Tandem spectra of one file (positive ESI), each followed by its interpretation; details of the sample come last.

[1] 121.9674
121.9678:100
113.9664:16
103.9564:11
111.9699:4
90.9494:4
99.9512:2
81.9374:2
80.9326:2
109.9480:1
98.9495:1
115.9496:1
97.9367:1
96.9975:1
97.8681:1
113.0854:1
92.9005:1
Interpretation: Likely inorganic or metal-containing ion. Elutes at 11.3 min.

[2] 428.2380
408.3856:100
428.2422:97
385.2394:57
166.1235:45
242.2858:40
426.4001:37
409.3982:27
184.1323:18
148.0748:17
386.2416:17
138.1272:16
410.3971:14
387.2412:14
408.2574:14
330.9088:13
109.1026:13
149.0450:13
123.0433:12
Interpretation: Not annotated. Elutes at 11.2 min.

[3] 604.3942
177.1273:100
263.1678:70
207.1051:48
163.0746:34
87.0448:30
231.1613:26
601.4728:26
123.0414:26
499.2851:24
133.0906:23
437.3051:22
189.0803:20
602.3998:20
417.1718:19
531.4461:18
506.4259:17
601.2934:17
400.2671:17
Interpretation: Unassigned. Elutes at 11.5 min.

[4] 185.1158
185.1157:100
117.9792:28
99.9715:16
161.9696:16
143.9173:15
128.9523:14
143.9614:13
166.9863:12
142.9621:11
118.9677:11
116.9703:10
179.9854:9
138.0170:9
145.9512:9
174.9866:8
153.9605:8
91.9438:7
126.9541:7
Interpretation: Unassigned. Elutes at 11.4 min.

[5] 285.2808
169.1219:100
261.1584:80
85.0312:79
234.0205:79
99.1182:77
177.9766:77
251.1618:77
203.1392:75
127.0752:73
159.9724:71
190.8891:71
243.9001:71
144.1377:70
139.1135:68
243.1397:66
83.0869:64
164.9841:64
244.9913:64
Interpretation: Best ion formula, uncertain: C18H37O2+. A better scan would help confirm this. Elutes at 11.4 min.

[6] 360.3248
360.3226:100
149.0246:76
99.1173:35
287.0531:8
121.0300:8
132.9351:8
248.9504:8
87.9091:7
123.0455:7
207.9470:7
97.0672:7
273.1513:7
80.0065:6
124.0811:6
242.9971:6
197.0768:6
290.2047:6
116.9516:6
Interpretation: Not annotated. Elutes at 11.2 min.

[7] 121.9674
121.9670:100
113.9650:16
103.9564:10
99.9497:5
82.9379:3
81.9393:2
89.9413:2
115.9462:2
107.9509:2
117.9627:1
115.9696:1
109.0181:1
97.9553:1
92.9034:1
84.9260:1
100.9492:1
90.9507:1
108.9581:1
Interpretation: Likely inorganic or metal-containing ion. Elutes at 11.3 min.

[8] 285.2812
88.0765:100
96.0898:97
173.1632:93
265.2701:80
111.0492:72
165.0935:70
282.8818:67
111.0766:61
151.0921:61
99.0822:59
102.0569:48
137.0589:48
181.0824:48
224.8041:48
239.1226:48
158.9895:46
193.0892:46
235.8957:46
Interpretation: Unassigned. Elutes at 11.4 min.

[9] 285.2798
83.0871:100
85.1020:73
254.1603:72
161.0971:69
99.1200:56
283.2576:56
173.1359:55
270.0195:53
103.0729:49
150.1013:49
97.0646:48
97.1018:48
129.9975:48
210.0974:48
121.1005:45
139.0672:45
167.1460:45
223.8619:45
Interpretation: Best ion formula, uncertain: C18H37O2+. Elutes at 11.4 min.

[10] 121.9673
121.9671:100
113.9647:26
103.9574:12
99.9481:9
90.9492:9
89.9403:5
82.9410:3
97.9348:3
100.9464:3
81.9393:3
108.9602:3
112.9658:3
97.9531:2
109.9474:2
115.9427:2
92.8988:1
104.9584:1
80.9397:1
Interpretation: Likely inorganic or metal-containing ion. Elutes at 11.3 min.

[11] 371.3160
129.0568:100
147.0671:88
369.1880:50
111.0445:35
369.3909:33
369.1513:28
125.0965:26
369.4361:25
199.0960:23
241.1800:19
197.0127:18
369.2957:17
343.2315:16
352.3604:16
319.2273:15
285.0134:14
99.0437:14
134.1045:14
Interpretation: Best ion formula, uncertain: C22H43O4+. Some main peaks are unassigned, so the spectrum may be mixed. Elutes at 11.5 min.

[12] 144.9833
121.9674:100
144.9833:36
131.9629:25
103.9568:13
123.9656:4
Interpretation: Likely chromium adduct ion: CrC2H7NO3+. A better scan would help confirm this. Elutes at 11.3 min.

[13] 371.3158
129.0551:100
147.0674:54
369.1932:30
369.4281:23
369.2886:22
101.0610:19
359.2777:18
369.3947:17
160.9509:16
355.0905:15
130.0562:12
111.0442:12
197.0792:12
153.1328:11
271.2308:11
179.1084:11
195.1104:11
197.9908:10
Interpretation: Composition C22H43O4+; not identified further. Elutes at 11.4 min.

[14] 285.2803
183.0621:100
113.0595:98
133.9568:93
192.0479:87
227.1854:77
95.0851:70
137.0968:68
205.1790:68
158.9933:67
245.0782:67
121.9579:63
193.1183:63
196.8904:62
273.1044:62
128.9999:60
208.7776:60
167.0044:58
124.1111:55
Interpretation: Best ion formula, uncertain: C18H37O2+. A better scan would help confirm this. Elutes at 11.4 min.

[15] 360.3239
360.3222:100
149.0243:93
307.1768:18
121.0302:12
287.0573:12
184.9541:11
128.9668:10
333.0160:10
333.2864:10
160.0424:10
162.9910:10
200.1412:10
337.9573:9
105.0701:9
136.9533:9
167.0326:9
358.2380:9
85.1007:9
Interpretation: Not annotated. Elutes at 11.2 min.

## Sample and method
Mass spectrometer: maXis 4G
Run type: blank
Title: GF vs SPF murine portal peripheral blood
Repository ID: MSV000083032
